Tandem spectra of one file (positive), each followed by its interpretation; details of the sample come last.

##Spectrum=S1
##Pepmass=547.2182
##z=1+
547.2175[100%] <C28H35O11+ (precursor)>
401.1573[77%]
89.0604[62%] <C4H9O2+>
133.0863[31%] <C6H13O3+>
177.1134[11%] <C8H17O4+>
87.0450[8%] <C4H7O2+>
204.0770[7%]
401.2092[4%]
205.0476[4%]
107.0709[3%] <C4H11O3+>
ID: Ion formula probably C28H35O11+. Another ion of the same compound would help confirm this. It comes off at 255 s.

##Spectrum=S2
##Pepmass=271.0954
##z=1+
271.0962[100%] <C16H15O4+ (precursor)>
183.0808[53%] <C13H11O+ loss of C3H4O3>
211.0758[51%] <C14H11O2+ loss of C2H4O2>
165.0700[47%] <C13H9+>
203.0659[29%]
193.0644[20%]
221.0602[19%] <C15H9O2+ loss of CH6O2>
153.0701[18%] <C12H9+>
155.0855[14%] <C12H11+>
119.0494[14%] <C8H7O+>
ID: Tentatively COc1cc(C=Cc2ccc(O)c(C=O)c2)ccc1O or a related isomer (C16H14O4, [M+H]+). Likely class: Stilbenes. It comes off at 258 s.
Candidates for C16H14O4 [M+H]+, with the chance of each: COc1cc(C=Cc2ccc(O)c(C=O)c2)ccc1O 12%; COc1cc(C=Cc2ccc(O)cc2)cc(C=O)c1O (in silico) 5%; other 83%

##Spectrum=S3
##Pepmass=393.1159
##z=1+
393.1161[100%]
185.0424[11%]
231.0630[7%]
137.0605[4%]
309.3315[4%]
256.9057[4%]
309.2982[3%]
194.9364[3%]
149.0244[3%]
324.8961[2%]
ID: Ion formula probably C17H22NaO9+. It comes off at 225 s.

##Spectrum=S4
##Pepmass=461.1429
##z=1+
461.1421[100%] <C21H26NaO10+ (precursor)>
205.0475[19%] <C9H10NaO4+>
431.1328[13%] <C20H24NaO9+ loss of CH2O>
324.8936[10%]
256.9064[6%]
203.0323[6%] <C9H8NaO4+>
234.0510[4%] <C10H11NaO5+•>
264.0601[4%]
309.3336[3%]
175.0370[3%] <C8H8NaO3+>
ID: Likely formula C21H26O10 ([M+Na]+, ion C21H26NaO10+). It comes off at 220 s.
Candidates for C21H26O10 [M+Na]+, with the chance of each: COc1cc(C(O)C(CO)Oc2c(OC)cc(C(=O)C(O)CO)cc2OC)ccc1O (in silico) 16%; other 84%

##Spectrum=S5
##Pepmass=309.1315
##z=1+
309.1320[100%] <C14H22NaO6+ (precursor)>
277.1053[52%] <C13H18NaO5+ loss of CH4O>
204.0761[19%] <C10H13NaO3+•>
147.0444[8%] <C9H7O2+>
277.1340[3%]
85.0294[2%]
ID: Ion formula probably C14H22NaO6+. It comes off at 234 s.

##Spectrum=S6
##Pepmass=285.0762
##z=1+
229.0864[100%] <C14H13O3+ loss of C2O2>
257.0807[82%]
163.0391[70%] <C9H7O3+>
285.0769[62%] <C16H13O5+ (precursor)>
253.0864[11%]
229.0648[8%]
167.0337[6%] <C8H7O4+>
80.9485[5%]
135.0018[5%]
109.0997[5%]
ID: [M+H]+ of C16H12O5; best candidate, uncertain: Prunetin, COc1cc(O)c2c(=O)c(-c3ccc(O)cc3)coc2c1. Likely class: Isoflavonoids. It comes off at 261 s.
Candidates for C16H12O5 [M+H]+, with the chance of each: Prunetin, COc1cc(O)c2c(=O)c(-c3ccc(O)cc3)coc2c1 67%; other 33%

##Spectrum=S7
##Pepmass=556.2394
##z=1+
131.0495[100%] <C9H7O+>
161.0600[83%] <C10H9O2+>
137.0600[75%] <C8H9O2+>
163.0754[52%] <C10H11O2+>
175.0758[29%] <C11H11O2+>
179.0703[27%] <C10H11O3+>
187.0758[26%] <C12H11O2+>
151.0757[26%] <C9H11O2+>
119.0498[25%] <C8H7O+>
133.0651[20%] <C9H9O+>
ID: Tentatively COc1cc(C(OC2OC(CO)C(O)C(O)C2O)C(CO)Oc2ccc(C=CCO)cc2OC)ccc1O or a related isomer (C26H34O12, [M+NH4]+). It comes off at 221 s.
Candidates for C26H34O12 [M+NH4]+, with the chance of each: Citrusin A, COc1cc(C=CCO)ccc1OC(CO)C(O)c1ccc(OC2OC(CO)C(O)C(O)C2O)c(OC)c1 30%; COc1ccc(C(OC2OC(CO)C(O)C(O)C2O)C(CO)Oc2ccc(C=CCO)cc2OC)cc1O 13%; COc1cc(C(OC2OC(CO)C(O)C(O)C2O)C(CO)Oc2ccc(C=CCO)cc2OC)ccc1O 11%; COc1cc(C(O)C(CO)Oc2ccc(C=CCOC3OC(CO)C(O)C(O)C3O)cc2OC)ccc1O 7%; COc1cc(C(O)C(COC2OC(CO)C(O)C(O)C2O)Oc2ccc(C=CCO)cc2OC)ccc1O 7%; other 32%

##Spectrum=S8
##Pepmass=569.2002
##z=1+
205.0475[100%] <C9H10NaO4+>
569.1979[97%] <C28H34NaO11+ (precursor)>
ID: Ion formula probably C28H34NaO11+. It comes off at 259 s.

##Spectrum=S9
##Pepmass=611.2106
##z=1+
611.2108[100%] <C30H36NaO12+ (precursor)>
581.1993[12%]
175.0366[11%] <C8H8NaO3+>
385.1264[6%] <C19H22NaO7+>
593.1999[2%] <C30H34NaO11+ loss of H2O>
219.0622[1%]
354.1066[1%]
463.5416[1%]
239.7980[1%]
375.9711[1%]
ID: Likely formula C30H36O12 ([M+Na]+, ion C30H36NaO12+). It comes off at 253 s.

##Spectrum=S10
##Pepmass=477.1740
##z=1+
205.0474[100%] <C9H10NaO4+>
477.1742[58%] <C22H30NaO10+ (precursor)>
445.1476[21%] <C21H26NaO9+ loss of CH4O>
219.0629[3%]
250.0814[3%]
ID: Ion formula probably C22H30NaO10+. It comes off at 221 s.
Candidates for C22H30O10 [M+Na]+, with the chance of each: COc1cc(O)cc(C(OC)C(CO)Oc2c(OC)cc(C(O)C(O)CO)cc2OC)c1 7%; COc1cc(C(O)C(CO)Oc2c(OC)cc(CC(O)CO)cc2OC)cc(OC)c1O 3%; other 90%

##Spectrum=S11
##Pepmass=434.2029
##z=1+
85.0291[100%] <C4H5O2+>
129.0550[55%] <C6H9O3+>
147.0654[21%] <C6H11O4+>
91.0548[14%] <C7H7+>
97.0287[9%] <C5H5O2+>
83.0498[6%] <C5H7O+>
164.0921[6%] <C6H14NO4+>
127.0391[6%] <C6H7O3+>
111.0446[5%] <C6H7O2+>
75.0449[5%] <C3H7O2+>
ID: Tentatively CC1OC(OC2C(OCc3ccccc3)OC(CO)C(O)C2O)C(O)C(O)C1O or a related isomer (C19H28O10, [M+NH4]+). Likely class: Organooxygen compounds. It comes off at 219 s.
Candidates for C19H28O10 [M+NH4]+, with the chance of each: hydrangeifolin I, CC1OC(OCC2OC(OCc3ccccc3)C(O)C(O)C2O)C(O)C(O)C1O 15%; CC1OC(OC2C(OCc3ccccc3)OC(CO)C(O)C2O)C(O)C(O)C1O 12%; other 73%

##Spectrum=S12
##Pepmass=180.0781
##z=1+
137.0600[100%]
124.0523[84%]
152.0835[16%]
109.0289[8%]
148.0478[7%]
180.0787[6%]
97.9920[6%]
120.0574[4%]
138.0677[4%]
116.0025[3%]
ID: Neutral losses: CO to 152.0835. Fragments with one fitting formula: 109.0289 C6H5O2+. It comes off at 236 s.

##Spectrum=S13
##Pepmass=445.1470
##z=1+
445.1474[100%] <C21H26NaO9+ (precursor)>
250.0817[19%] <C11H15NaO5+•>
248.0664[12%] <C11H13NaO5+•>
205.0478[12%] <C9H10NaO4+>
415.1362[8%]
189.0525[7%] <C9H10NaO3+>
218.0549[2%] <C10H11NaO4+•>
107.0496[2%] <C7H7O+>
213.8083[1%]
181.1927[1%]
ID: Likely formula C21H26O9 ([M+Na]+, ion C21H26NaO9+). It comes off at 256 s.
Candidates for C21H26O9 [M+Na]+, with the chance of each: COc1cc(C(=O)C(CO)Oc2c(OC)cc(CC(O)CO)cc2OC)ccc1O (in silico) 11%; COc1cc(C(=O)C(CO)Oc2c(OC)cc(C(O)CCO)cc2OC)ccc1O (in silico) 5%; other 84%

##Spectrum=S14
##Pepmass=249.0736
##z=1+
249.0735[100%] <C11H14NaO5+ (precursor)>
176.0446[48%] <C8H9NaO3+•>
218.0554[18%] <C10H11NaO4+•>
187.0756[10%]
207.0292[8%]
159.0811[8%]
131.0856[6%] <C10H11+>
227.1050[6%]
189.0907[6%]
105.0705[5%] <C8H9+>
ID: Ion formula probably C11H14NaO5+. It comes off at 239 s.

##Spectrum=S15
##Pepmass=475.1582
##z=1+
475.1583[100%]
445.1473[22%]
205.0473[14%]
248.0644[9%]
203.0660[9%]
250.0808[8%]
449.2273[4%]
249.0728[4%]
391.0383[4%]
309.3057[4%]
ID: Ion formula probably C22H28NaO10+. The call may need more than this one scan. It comes off at 258 s.

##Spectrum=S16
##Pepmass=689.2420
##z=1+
205.0475[100%] <C9H10NaO4+>
689.2428[94%] <C32H42NaO15+ (precursor)>
429.1532[15%] <C21H26NaO8+>
415.1346[13%]
279.0848[11%] <C12H16NaO6+>
218.0552[5%]
265.0695[5%] <C11H14NaO6+>
232.0721[3%]
601.6727[3%]
ID: Likely formula C32H42O15 ([M+Na]+, ion C32H42NaO15+). It comes off at 257 s.
Candidates for C32H42O15 [M+Na]+, with the chance of each: COc1cc(C(O)C(CO)Oc2c(OC)cc(C(O)C(CO)Oc3c(OC)cc(C(O)C(O)CO)cc3OC)cc2OC)ccc1O (in silico) 13%; other 87%

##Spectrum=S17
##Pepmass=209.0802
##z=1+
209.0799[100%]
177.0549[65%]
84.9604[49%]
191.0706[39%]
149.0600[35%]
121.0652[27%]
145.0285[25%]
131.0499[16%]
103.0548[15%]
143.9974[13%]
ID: Neutral losses: H2O to 191.0706, CH4O to 177.0549, C2H4O2 to 149.0600. Fragments with one fitting formula: 121.0652 C8H9O+, 103.0548 C8H7+. It comes off at 220 s.

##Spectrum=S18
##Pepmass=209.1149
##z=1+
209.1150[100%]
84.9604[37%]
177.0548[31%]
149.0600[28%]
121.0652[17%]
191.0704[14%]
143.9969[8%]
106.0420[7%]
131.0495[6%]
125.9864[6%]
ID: Ion formula probably C10H18NaO3+. The call may need more than this one scan. It comes off at 246 s.

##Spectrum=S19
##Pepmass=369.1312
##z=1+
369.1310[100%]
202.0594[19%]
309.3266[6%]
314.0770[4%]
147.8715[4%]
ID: Ion formula probably C19H22NaO6+. It comes off at 268 s.

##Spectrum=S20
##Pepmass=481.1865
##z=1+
137.0600[100%] <C8H9O2+>
297.1126[26%] <C18H17O4+>
265.0860[18%] <C17H13O3+>
315.1230[16%] <C18H19O5+>
285.1126[11%] <C17H17O4+>
271.0964[4%]
161.0594[4%]
122.0365[3%]
237.0910[3%]
221.0602[3%]
ID: Ion formula probably C27H29O8+. It comes off at 233 s.

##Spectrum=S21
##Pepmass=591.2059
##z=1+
591.2058[100%] <C27H36NaO13+ (precursor)>
232.0710[40%] <C11H13NaO4+•>
351.1057[25%] <C15H20NaO8+>
365.1206[22%]
429.1522[11%] <C21H26NaO8+>
219.0630[7%] <C10H12NaO4+>
175.0370[6%] <C8H8NaO3+>
363.1060[3%] <C16H20NaO8+>
381.1172[3%] <C16H22NaO9+>
476.9803[2%]
ID: Tentatively Citrusin B, COc1cc(C(O)C(CO)Oc2c(OC)cc(C=CCO)cc2OC)ccc1OC1OC(CO)C(O)C(O)C1O or a related isomer (C27H36O13, [M+Na]+). It comes off at 245 s.
Candidates for C27H36O13 [M+Na]+, with the chance of each: Citrusin B, COc1cc(C(O)C(CO)Oc2c(OC)cc(C=CCO)cc2OC)ccc1OC1OC(CO)C(O)C(O)C1O 60%; other 40%

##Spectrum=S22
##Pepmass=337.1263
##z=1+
232.0709[100%] <C11H13NaO4+•>
337.1261[48%] <C15H22NaO7+ (precursor)>
305.0997[22%] <C14H18NaO6+ loss of CH4O>
ID: Likely formula C15H22O7 ([M+Na]+, ion C15H22NaO7+). It comes off at 248 s.
Candidates for C15H22O7 [M+Na]+, with the chance of each: COc1cc(C=CCO)cc(OC)c1OC(CO)C(O)CO (in silico) 18%; other 82%

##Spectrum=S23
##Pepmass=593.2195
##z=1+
593.2217[100%] <C27H38NaO13+ (precursor)>
234.0866[24%] <C11H15NaO4+•>
431.1671[15%]
351.1055[13%] <C15H20NaO8+>
525.2856[12%]
365.1221[12%] <C16H22NaO8+>
175.0371[6%] <C8H8NaO3+>
219.0636[6%] <C10H12NaO4+>
341.0620[3%]
407.4493[3%]
ID: Tentatively COc1cc(C(O)C(CO)Oc2c(OC)cc(CCCO)cc2OC)ccc1OC1OC(CO)C(O)C(O)C1O or a related isomer (C27H38O13, [M+Na]+). Likely class: Lignan glycosides. It comes off at 249 s.
Candidates for C27H38O13 [M+Na]+, with the chance of each: COc1cc(C(O)C(CO)Oc2c(OC)cc(CCCO)cc2OC)ccc1OC1OC(CO)C(O)C(O)C1O 43%; other 57%

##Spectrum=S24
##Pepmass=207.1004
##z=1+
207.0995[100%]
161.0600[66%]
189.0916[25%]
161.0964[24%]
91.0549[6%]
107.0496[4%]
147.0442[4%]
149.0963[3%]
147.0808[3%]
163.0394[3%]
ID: Neutral losses: CH2O2 to 161.0964, C2H6O to 161.0600. Fragments with one fitting formula: 149.0963 C10H13O+, 107.0496 C7H7O+, 91.0549 C7H7+. It comes off at 230 s.

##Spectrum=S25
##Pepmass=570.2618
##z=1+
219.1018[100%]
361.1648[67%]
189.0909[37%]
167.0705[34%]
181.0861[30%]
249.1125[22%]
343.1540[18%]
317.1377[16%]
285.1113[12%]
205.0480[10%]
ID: Unknown. It comes off at 269 s.

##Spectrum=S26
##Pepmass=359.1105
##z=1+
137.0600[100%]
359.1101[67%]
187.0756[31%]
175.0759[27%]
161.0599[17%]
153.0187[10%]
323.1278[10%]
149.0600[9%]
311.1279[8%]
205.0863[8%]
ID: Not annotated. It comes off at 235 s.

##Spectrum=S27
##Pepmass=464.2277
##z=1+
209.0813[100%] <C11H13O4+>
210.0892[77%] <C11H14O4+•>
121.0652[66%] <C8H9O+>
149.0600[43%] <C9H9O2+>
181.0862[37%] <C10H13O3+>
177.0551[36%] <C10H9O3+>
182.0941[25%] <C10H14O3+•>
167.0707[23%] <C9H11O3+>
387.1450[21%] <C21H23O7+ loss of C3H11NO>
383.1491[21%] <C22H23O6+ loss of C2H11NO2>
ID: Ion formula probably C24H34NO8+. It comes off at 242 s.

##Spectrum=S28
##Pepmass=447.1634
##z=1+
447.1633[100%] <C21H28NaO9+ (precursor)>
415.1372[49%] <C20H24NaO8+ loss of CH4O>
175.0369[45%] <C8H8NaO3+>
219.0639[2%] <C10H12NaO4+>
309.3175[2%]
ID: Ion formula probably C21H28NaO9+. It comes off at 203 s.

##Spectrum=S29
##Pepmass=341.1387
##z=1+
137.0599[100%] <C8H9O2+>
291.1016[50%] <C19H15O3+ loss of CH6O2>
323.1274[34%]
187.0755[33%] <C12H11O2+>
341.1351[21%]
217.0862[20%] <C13H13O3+>
263.1067[18%] <C18H15O2+ loss of C2H6O3>
189.0914[15%] <C12H13O2+>
311.1279[15%] <C19H19O4+ loss of CH2O>
279.1026[14%] <C18H15O3+ loss of C2H6O2>
ID: Tentatively pinoresinol, COc1cc(C2OCC3C(c4ccc(O)c(OC)c4)OCC23)ccc1O or a related isomer (C20H22O6, [M+H-H2O]+). It comes off at 234 s.
Candidates for C20H22O6 [M+H-H2O]+, with the chance of each: pinoresinol, COc1cc(C2OCC3C(c4ccc(O)c(OC)c4)OCC23)ccc1O 36%; COc1cc(C2c3cc(O)c(OC)cc3CC3C(O)OCC23)ccc1O 8%; COc1cc(C2c3cc(O)c(OC)cc3C(O)C3COCC23)ccc1O 7%; other 49%

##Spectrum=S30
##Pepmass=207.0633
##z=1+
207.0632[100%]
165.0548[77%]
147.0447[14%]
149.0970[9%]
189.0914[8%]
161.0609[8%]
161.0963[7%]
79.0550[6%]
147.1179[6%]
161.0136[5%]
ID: Fragments with one fitting formula: 79.0550 C6H7+. It comes off at 213 s.

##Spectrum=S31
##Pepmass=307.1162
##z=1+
307.1161[100%] <C14H20NaO6+ (precursor)>
275.0892[56%] <C13H16NaO5+ loss of CH4O>
202.0603[37%] <C10H11NaO3+•>
243.0542[25%]
261.0656[17%]
234.0873[13%] <C11H15NaO4+•>
199.0642[4%]
225.0435[3%]
137.1512[2%]
217.0766[2%]
ID: Ion formula probably C14H20NaO6+. This scan alone may not settle the call. It comes off at 223 s.

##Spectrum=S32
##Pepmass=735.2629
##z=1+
735.2630[100%] <C37H44NaO14+ (precursor)>
175.0369[30%] <C8H8NaO3+>
385.1253[11%]
399.1431[11%] <C20H24NaO7+>
219.0645[3%] <C10H12NaO4+>
189.0538[2%] <C9H10NaO3+>
687.2394[2%]
548.8847[1%]
539.1841[1%]
355.1165[1%] <C18H20NaO6+>
ID: Ion formula probably C37H44NaO14+. It comes off at 255 s.
Candidates for C37H44O14 [M+Na]+, with the chance of each: COc1cc(C(O)C(CO)Oc2ccc(C(O)C(CO)Oc3ccc(C(O)C(CO)c4ccc(O)c(OC)c4)cc3OC)cc2OC)ccc1O 13%; other 87%

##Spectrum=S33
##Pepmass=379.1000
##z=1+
379.0995[100%] <C16H20NaO9+ (precursor)>
185.0424[61%] <C6H10NaO5+>
217.0473[16%] <C10H10NaO4+>
153.0183[6%] <C7H5O4+>
309.3169[5%]
309.3485[3%]
347.1088[3%]
349.9948[3%]
81.8889[2%]
ID: Likely formula C16H20O9 ([M+Na]+, ion C16H20NaO9+). It comes off at 208 s.
Candidates for C16H20O9 [M+Na]+, with the chance of each: Feruloyl Hexoside, COc1cc(C=CC(=O)OC2OC(CO)C(O)C(O)C2O)ccc1O 7%; COc1cc(C=CC(=O)O)ccc1OC1OC(CO)C(O)C(O)C1O 7%; C=CC1C=C2CC(OC3OC(CO)C(O)C(O)C3O)OC=C2C(=O)O1 3%; other 83%

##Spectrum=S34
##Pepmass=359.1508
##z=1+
137.0600[100%] <C8H9O2+>
192.0396[38%]
161.0599[25%] <C10H9O2+>
175.0757[24%] <C11H11O2+>
119.0495[19%] <C8H7O+>
187.0760[17%] <C12H11O2+>
131.0498[17%] <C9H7O+>
205.0860[16%] <C12H13O3+>
149.0601[14%] <C9H9O2+>
193.0861[12%] <C11H13O3+>
ID: [M+H-H2O]+ of C20H24O7; best candidate, uncertain: COc1cc(C(O)C(CO)Oc2ccc(C=CCO)cc2OC)ccc1O. It comes off at 270 s.
Candidates for C20H24O7 [M+H-H2O]+, with the chance of each: COc1cc(C(O)C(CO)Oc2ccc(C=CCO)cc2OC)ccc1O 58%; other 42%

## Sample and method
Source: Mus musculus
Acquired on: Q Exactive
Method: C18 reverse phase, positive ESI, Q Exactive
Health: healthy
Extract: methanol-water (4:1)
Material: feces
Title: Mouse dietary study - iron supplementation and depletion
Keywords: Dietary study, iron, metals
Accession: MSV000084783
